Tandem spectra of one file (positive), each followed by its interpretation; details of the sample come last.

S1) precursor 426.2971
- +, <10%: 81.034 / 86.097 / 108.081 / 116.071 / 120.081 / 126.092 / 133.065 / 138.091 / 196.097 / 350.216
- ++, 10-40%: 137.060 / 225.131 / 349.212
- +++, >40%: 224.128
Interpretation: Small ions: 137.060 C8H9O2+. Tentative formulas, best first: C22H40N3O5+ 0.12; C20H45NO6P+ 0.11. RT = 215 s

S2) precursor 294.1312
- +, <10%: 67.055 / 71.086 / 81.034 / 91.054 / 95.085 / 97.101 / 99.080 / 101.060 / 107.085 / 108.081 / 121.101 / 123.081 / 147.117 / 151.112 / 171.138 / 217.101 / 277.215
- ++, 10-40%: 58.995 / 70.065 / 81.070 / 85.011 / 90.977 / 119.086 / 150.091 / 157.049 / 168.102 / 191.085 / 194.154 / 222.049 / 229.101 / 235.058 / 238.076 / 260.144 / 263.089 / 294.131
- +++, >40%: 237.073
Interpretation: Neutral losses: CH5N to 263.089, H2S to 260.144, C3H9N to 235.058. Small ions: 150.091 C9H12NO+, 119.086 C9H11+, 70.065 C4H8N+. Possible markers: 70.065 (proline immonium). Tentative formulas, best first: C19H20NS+ 0.23. RT = 216 s

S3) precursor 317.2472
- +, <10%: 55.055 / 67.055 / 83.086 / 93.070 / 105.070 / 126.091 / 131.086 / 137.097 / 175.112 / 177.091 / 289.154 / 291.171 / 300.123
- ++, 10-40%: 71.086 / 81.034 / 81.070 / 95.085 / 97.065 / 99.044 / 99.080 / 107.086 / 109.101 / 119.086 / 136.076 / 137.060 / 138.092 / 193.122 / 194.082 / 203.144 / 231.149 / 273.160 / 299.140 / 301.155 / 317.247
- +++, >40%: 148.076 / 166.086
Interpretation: Ion formula probably C21H33O2+. This spectrum alone may not be enough to confirm it. Much of the strong signal is not assigned to this ion. RT = 217 s

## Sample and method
Source: Homo sapiens
Acquired on: Q Exactive
Material: stool
Clinical group: schizophrenia
Method: positive mode, Q Exactive
Title: Schizophrenia and aging study
Keywords: Metabolomics, Stool, LC/MS
